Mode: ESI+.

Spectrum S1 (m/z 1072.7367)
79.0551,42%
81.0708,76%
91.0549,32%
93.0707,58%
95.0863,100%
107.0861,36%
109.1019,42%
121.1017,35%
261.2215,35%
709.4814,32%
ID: Small ions: 121.1017 C9H13+, 109.1019 C8H13+, 107.0861 C8H11+, 95.0863 C7H11+, 93.0707 C7H9+, 91.0549 C7H7+, 81.0708 C6H9+, 79.0551 C6H7+. No formula scored well. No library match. Observed at 14.5 min.

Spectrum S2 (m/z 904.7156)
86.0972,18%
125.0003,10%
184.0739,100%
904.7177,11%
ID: Ion C54H99NO7P+, likely [M+H]+ of C54H98NO7P; structure open. Observed at 14.5 min.
Peaks: m/z 904.7177 C54H99NO7P+ (precursor); m/z 184.0739 C5H15NO4P+; m/z 125.0003 C2H6O4P+; m/z 86.0972 C5H12N+

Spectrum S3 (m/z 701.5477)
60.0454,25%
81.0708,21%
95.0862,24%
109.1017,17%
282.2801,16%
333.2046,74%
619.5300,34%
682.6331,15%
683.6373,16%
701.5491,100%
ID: Ion C45H74NaO4+, likely [M+Na]+ of C45H74O4; structure open. This ion alone may not settle the call. Observed at 14.5 min.
Peaks: m/z 701.5491 C45H74NaO4+ (precursor); m/z 333.2046 C18H30NaO4+; m/z 109.1017 C8H13+; m/z 95.0862 C7H11+; m/z 81.0708 C6H9+

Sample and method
Sample origin: Homo sapiens
Acquired on: Q-Exactive
Preparation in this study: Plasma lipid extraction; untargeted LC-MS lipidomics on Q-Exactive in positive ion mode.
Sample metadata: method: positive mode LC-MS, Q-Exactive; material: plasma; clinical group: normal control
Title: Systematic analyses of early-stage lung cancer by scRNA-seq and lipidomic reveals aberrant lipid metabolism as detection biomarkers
